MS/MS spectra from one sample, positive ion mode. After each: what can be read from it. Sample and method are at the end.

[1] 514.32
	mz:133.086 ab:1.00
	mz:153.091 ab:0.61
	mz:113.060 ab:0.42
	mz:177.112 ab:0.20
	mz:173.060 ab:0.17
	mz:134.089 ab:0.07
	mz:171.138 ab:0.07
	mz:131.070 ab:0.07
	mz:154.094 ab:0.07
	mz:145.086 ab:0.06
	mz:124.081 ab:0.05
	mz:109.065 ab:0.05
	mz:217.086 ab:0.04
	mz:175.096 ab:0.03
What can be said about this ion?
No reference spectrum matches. No formula scored well. Low-mass fragments fit 131.070 C6H11O3+, 113.060 C6H9O2+. Eluted at 6.4 min.

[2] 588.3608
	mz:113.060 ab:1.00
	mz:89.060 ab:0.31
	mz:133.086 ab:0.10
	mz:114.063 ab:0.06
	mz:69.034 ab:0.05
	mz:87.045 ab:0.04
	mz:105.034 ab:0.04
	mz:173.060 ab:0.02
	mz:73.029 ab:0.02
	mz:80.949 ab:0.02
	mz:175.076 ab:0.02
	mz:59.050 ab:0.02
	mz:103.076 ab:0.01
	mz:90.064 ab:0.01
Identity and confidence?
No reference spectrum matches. No formula scored well. Low-mass fragments fit 113.060 C6H9O2+, 89.060 C4H9O2+, 69.034 C4H5O+. Commonly read as 89.060 (polyethylene glycol unit), though other structures fit. Eluted at 6.3 min.

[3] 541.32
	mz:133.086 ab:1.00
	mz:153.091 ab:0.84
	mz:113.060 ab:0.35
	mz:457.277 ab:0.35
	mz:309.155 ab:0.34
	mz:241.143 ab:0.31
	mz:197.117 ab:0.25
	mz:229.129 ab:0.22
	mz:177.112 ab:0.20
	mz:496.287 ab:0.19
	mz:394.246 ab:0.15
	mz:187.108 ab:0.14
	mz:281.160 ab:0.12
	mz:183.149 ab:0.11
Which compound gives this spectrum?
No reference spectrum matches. No formula scored well. Low-mass fragments fit 113.060 C6H9O2+. Eluted at 6.4 min.

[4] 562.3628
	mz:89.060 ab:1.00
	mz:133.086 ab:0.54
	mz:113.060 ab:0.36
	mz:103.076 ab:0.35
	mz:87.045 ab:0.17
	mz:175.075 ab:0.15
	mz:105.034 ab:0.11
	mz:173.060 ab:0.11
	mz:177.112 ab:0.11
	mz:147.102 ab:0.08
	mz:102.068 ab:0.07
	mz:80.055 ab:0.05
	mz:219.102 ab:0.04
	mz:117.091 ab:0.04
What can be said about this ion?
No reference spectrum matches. No formula scored well. Low-mass fragments fit 113.060 C6H9O2+, 103.076 C5H11O2+, 89.060 C4H9O2+, 87.045 C4H7O2+. Commonly read as 89.060 (polyethylene glycol unit), though other structures fit. Eluted at 6.2 min.

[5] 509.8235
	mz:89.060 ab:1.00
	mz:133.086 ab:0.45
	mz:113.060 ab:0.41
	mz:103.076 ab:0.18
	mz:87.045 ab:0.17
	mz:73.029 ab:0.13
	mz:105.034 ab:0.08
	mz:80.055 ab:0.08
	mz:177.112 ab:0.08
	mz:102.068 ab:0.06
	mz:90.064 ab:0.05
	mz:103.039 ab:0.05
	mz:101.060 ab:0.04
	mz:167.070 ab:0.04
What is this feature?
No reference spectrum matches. No formula scored well. Low-mass fragments fit 113.060 C6H9O2+, 103.076 C5H11O2+, 103.039 C4H7O3+, 89.060 C4H9O2+, 87.045 C4H7O2+, 73.029 C3H5O2+. Commonly read as 89.060 (polyethylene glycol unit), though other structures fit. Eluted at 6.3 min.

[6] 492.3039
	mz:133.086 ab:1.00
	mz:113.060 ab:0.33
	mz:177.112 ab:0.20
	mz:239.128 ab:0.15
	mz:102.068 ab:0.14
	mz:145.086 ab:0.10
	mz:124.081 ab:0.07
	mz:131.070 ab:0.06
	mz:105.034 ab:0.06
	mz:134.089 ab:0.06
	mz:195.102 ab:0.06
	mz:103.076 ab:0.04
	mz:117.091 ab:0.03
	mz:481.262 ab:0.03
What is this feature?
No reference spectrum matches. No formula scored well. Low-mass fragments fit 131.070 C6H11O3+, 113.060 C6H9O2+. Eluted at 6.2 min.

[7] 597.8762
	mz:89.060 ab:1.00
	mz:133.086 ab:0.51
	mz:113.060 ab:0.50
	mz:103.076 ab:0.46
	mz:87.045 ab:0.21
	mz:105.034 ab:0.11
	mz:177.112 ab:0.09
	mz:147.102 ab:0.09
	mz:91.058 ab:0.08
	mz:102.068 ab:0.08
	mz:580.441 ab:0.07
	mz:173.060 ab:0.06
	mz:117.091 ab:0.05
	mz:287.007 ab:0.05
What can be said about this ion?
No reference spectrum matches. No formula scored well. Low-mass fragments fit 117.091 C6H13O2+, 113.060 C6H9O2+, 103.076 C5H11O2+, 89.060 C4H9O2+, 87.045 C4H7O2+. Commonly read as 89.060 (polyethylene glycol unit), though other structures fit. Eluted at 6.4 min.

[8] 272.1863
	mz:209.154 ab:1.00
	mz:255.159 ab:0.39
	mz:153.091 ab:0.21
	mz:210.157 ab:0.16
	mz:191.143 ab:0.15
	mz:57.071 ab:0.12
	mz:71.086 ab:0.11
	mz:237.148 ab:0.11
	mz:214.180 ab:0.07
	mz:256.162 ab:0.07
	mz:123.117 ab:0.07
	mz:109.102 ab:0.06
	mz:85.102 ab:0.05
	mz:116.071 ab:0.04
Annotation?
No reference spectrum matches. No formula scored well. Low-mass fragments fit 123.117 C9H15+, 109.102 C8H13+, 71.086 C5H11+, 57.071 C4H9+. Eluted at 6.3 min.

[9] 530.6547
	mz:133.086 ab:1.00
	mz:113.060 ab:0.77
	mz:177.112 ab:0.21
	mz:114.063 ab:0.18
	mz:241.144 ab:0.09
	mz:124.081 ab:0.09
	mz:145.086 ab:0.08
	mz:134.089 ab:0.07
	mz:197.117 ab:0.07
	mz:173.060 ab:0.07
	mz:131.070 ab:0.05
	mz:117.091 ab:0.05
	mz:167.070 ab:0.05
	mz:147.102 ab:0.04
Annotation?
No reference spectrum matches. No formula scored well. Low-mass fragments fit 117.091 C6H13O2+, 113.060 C6H9O2+. Eluted at 6.4 min.

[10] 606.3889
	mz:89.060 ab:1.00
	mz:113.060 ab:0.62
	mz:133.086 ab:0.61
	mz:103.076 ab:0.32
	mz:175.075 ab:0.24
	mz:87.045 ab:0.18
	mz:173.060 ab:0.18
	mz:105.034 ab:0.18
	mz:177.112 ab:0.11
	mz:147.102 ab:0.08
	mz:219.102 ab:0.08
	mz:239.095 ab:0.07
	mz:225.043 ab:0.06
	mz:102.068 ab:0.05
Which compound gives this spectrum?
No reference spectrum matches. No formula scored well. Low-mass fragments fit 113.060 C6H9O2+, 103.076 C5H11O2+, 89.060 C4H9O2+, 87.045 C4H7O2+. Commonly read as 89.060 (polyethylene glycol unit), though other structures fit. Eluted at 6.4 min.

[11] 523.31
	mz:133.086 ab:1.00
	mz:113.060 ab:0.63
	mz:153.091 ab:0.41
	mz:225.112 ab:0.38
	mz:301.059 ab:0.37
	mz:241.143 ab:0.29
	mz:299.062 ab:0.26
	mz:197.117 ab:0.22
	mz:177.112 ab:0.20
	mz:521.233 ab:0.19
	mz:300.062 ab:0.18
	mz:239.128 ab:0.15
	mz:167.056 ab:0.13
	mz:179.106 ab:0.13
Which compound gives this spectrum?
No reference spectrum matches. No formula scored well. Low-mass fragments fit 113.060 C6H9O2+. Eluted at 6.4 min.

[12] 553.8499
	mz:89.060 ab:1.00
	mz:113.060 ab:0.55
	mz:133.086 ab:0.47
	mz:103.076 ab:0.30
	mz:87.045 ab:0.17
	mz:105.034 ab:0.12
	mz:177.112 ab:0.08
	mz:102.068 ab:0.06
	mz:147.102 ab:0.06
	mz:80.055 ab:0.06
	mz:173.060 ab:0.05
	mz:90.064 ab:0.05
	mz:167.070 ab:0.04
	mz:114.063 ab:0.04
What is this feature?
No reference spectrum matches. No formula scored well. Low-mass fragments fit 113.060 C6H9O2+, 103.076 C5H11O2+, 89.060 C4H9O2+, 87.045 C4H7O2+. Commonly read as 89.060 (polyethylene glycol unit), though other structures fit. Eluted at 6.4 min.

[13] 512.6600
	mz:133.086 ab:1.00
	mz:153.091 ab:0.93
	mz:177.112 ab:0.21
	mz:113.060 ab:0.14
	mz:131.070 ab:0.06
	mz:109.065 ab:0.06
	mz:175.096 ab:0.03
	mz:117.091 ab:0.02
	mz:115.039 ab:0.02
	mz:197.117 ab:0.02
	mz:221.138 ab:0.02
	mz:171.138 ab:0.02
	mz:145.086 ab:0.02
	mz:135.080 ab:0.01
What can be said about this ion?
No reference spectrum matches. No formula scored well. Low-mass fragments fit 113.060 C6H9O2+, 109.065 C7H9O+. Eluted at 6.3 min.

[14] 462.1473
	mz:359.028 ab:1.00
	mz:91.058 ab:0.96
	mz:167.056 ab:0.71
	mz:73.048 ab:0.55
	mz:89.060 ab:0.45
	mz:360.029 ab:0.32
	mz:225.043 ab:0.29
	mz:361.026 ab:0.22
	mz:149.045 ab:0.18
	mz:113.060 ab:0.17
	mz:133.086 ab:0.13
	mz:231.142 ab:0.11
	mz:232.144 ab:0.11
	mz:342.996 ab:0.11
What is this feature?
Likely siloxane background ion. (p = 0.95). Eluted at 6.4 min.

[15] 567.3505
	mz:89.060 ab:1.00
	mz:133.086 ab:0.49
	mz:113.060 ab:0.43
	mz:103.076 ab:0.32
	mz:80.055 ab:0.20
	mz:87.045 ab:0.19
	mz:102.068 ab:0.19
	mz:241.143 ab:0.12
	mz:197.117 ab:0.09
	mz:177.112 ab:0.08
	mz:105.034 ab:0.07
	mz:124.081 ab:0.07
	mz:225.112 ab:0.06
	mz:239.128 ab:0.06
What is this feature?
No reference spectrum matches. No formula scored well. Low-mass fragments fit 113.060 C6H9O2+, 103.076 C5H11O2+, 89.060 C4H9O2+, 87.045 C4H7O2+. Commonly read as 89.060 (polyethylene glycol unit), though other structures fit. Eluted at 6.3 min.

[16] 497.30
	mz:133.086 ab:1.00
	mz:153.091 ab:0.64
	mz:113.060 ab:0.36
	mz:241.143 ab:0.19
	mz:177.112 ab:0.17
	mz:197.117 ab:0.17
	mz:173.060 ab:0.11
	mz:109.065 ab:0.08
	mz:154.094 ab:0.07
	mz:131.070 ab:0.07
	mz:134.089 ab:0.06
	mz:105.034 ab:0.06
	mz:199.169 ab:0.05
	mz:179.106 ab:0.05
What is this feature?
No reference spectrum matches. No formula scored well. Low-mass fragments fit 113.060 C6H9O2+, 109.065 C7H9O+. Eluted at 6.3 min.

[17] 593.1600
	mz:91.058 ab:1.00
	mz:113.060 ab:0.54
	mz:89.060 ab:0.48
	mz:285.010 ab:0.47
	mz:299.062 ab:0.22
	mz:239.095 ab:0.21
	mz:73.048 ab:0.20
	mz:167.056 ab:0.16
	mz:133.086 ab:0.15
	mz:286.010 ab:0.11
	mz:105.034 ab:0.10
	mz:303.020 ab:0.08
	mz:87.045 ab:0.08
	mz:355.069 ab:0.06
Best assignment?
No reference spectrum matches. No formula scored well. Low-mass fragments fit 113.060 C6H9O2+, 89.060 C4H9O2+, 87.045 C4H7O2+. Commonly read as 89.060 (polyethylene glycol unit), though other structures fit. Eluted at 6.4 min.

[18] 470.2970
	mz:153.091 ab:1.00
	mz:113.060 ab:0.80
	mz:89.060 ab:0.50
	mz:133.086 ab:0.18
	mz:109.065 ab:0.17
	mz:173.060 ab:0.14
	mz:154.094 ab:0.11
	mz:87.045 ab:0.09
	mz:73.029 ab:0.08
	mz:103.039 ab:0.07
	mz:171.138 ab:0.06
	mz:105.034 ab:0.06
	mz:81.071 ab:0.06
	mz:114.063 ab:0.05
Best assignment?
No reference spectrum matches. No formula scored well. Low-mass fragments fit 113.060 C6H9O2+, 109.065 C7H9O+, 103.039 C4H7O3+, 89.060 C4H9O2+, 87.045 C4H7O2+, 81.071 C6H9+, 73.029 C3H5O2+. Commonly read as 89.060 (polyethylene glycol unit), though other structures fit. Eluted at 6.4 min.

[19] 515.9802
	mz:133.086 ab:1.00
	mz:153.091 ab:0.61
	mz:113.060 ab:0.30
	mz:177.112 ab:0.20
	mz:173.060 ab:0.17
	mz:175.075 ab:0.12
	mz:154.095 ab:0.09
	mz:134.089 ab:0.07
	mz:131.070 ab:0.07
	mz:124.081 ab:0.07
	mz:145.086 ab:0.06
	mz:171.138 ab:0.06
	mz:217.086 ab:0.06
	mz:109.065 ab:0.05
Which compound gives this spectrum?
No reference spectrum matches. No formula scored well. Low-mass fragments fit 171.138 C10H19O2+, 113.060 C6H9O2+, 109.065 C7H9O+. Eluted at 6.4 min.

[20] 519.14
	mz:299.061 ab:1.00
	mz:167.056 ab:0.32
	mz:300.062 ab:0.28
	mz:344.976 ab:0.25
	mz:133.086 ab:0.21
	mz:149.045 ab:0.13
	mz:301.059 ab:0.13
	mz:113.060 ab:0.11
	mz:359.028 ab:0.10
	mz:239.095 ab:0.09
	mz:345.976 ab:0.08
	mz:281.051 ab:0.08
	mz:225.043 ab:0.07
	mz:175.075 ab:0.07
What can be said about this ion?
Likely siloxane background ion. (p = 0.95). Eluted at 6.3 min.

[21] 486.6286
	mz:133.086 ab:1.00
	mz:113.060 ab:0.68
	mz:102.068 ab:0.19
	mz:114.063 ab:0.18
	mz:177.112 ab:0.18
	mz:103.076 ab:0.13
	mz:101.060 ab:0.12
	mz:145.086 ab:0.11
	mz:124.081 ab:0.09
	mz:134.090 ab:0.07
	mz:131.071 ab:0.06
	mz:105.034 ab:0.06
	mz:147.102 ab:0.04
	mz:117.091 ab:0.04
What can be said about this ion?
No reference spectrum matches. No formula scored well. Low-mass fragments fit 131.071 C6H11O3+, 113.060 C6H9O2+, 103.076 C5H11O2+, 101.060 C5H9O2+. Eluted at 6.2 min.

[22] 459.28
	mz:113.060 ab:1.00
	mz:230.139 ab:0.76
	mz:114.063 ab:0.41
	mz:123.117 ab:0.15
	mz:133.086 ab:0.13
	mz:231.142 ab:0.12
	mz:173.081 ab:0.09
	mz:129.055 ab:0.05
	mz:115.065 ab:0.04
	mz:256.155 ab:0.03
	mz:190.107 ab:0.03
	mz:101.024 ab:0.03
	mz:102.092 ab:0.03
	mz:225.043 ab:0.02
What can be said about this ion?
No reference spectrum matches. No formula scored well. Low-mass fragments fit 123.117 C9H15+, 113.060 C6H9O2+. Eluted at 6.3 min.

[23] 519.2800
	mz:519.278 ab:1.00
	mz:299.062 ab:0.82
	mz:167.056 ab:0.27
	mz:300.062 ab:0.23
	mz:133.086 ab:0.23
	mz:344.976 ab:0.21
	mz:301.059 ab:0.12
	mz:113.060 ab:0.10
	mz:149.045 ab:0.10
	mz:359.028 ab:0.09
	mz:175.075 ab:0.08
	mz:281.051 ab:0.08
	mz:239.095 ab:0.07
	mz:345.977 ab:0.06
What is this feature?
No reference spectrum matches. No formula scored well. Low-mass fragments fit 113.060 C6H9O2+. Eluted at 6.3 min.

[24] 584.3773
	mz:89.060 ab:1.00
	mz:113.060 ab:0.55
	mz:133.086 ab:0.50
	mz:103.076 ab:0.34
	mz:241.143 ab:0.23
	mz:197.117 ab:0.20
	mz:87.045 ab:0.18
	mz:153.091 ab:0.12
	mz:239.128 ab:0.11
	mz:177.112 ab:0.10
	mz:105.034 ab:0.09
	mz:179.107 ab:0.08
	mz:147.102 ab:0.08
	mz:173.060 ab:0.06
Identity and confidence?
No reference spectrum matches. No formula scored well. Low-mass fragments fit 113.060 C6H9O2+, 103.076 C5H11O2+, 89.060 C4H9O2+, 87.045 C4H7O2+. Commonly read as 89.060 (polyethylene glycol unit), though other structures fit. Eluted at 6.3 min.

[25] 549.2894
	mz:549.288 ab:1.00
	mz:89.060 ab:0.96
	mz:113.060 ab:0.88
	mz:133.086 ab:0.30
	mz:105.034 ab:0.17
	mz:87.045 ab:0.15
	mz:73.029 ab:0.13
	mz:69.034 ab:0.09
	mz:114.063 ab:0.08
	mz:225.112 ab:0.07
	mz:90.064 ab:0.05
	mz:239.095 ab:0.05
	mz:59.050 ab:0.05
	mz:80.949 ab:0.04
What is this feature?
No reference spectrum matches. No formula scored well. Low-mass fragments fit 113.060 C6H9O2+, 89.060 C4H9O2+, 87.045 C4H7O2+, 73.029 C3H5O2+, 69.034 C4H5O+. Commonly read as 89.060 (polyethylene glycol unit), though other structures fit. Eluted at 6.3 min.

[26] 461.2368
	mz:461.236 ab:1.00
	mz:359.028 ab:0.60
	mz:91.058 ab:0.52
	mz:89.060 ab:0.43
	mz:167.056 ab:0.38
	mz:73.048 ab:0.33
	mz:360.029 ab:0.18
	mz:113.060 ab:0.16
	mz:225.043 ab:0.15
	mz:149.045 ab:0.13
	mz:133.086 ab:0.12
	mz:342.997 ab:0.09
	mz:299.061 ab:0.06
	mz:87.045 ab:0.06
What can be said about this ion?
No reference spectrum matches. No formula scored well. Low-mass fragments fit 149.045 C5H9O5+, 113.060 C6H9O2+, 89.060 C4H9O2+, 87.045 C4H7O2+. Commonly read as 89.060 (polyethylene glycol unit), though other structures fit. Eluted at 6.2 min.

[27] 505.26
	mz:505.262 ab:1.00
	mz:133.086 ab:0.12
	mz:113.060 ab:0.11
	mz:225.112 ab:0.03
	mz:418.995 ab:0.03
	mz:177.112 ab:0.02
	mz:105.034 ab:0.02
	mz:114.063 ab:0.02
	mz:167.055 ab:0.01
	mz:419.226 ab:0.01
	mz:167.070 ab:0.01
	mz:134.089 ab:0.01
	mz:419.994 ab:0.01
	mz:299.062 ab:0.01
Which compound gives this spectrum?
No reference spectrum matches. No formula scored well. Low-mass fragments fit 113.060 C6H9O2+. Eluted at 6.4 min.

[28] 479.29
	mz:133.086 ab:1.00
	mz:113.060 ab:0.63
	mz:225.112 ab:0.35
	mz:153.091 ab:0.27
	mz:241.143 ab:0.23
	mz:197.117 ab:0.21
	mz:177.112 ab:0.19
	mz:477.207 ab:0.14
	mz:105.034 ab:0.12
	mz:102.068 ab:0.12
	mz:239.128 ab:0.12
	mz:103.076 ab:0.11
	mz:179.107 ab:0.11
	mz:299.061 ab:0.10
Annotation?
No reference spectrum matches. No formula scored well. Low-mass fragments fit 113.060 C6H9O2+, 103.076 C5H11O2+. Eluted at 6.3 min.

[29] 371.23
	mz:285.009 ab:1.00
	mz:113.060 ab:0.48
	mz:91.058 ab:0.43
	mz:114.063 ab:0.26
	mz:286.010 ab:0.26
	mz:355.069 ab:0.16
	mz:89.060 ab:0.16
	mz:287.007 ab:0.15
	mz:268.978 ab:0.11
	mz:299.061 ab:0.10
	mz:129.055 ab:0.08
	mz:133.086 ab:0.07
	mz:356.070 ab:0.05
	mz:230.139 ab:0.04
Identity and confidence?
Likely siloxane background ion. (p = 0.95). Eluted at 6.2 min.

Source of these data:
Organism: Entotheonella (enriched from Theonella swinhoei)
Mass spectrometer: Q Exactive
Study: Theonella swinhoei (yellow chemotype) and Entotheonella enriched cell fractions
MassIVE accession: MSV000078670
